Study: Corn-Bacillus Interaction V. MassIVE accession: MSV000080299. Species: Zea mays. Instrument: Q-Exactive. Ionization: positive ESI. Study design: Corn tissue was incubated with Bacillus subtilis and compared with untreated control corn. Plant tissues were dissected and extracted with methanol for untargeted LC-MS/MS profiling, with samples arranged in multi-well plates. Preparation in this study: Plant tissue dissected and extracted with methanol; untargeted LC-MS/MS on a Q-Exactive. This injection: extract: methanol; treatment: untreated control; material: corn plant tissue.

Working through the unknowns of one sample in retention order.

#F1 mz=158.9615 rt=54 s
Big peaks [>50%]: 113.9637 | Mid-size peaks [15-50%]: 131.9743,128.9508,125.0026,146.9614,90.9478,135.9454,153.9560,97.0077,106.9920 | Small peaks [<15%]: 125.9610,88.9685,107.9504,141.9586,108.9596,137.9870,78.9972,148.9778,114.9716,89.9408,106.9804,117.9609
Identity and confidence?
Likely inorganic or metal-containing ion.

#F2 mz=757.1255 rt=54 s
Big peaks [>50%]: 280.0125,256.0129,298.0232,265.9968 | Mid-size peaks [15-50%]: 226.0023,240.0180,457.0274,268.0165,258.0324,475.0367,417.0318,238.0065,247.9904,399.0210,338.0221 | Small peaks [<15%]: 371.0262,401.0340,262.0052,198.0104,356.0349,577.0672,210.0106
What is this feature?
Formula candidates: C29H34NaO20S+ 0.11.

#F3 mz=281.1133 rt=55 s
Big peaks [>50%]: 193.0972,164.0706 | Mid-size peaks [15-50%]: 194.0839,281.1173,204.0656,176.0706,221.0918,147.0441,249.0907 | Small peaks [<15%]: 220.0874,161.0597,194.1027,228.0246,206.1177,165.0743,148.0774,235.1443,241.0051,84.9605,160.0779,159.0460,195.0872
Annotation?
Ion formula probably C13H17N2O5+.
Fragment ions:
  147.0441 = C9H7O2+ (C4H10N2O3 lost)
  161.0597 = C10H9O2+ (C3H8N2O3 lost)
  164.0706 = C9H10NO2+ (C4H7NO3 lost)
  176.0706 = C10H10NO2+ (C3H7NO3 lost)
  193.0972 = C10H13N2O2+ (C3H4O3 lost)
  204.0656 = C11H10NO3+ (C2H7NO2 lost)
  206.1177 = C12H16NO2+ (CHNO3 lost)
  221.0918 = C11H13N2O3+ (C2H4O2 lost)
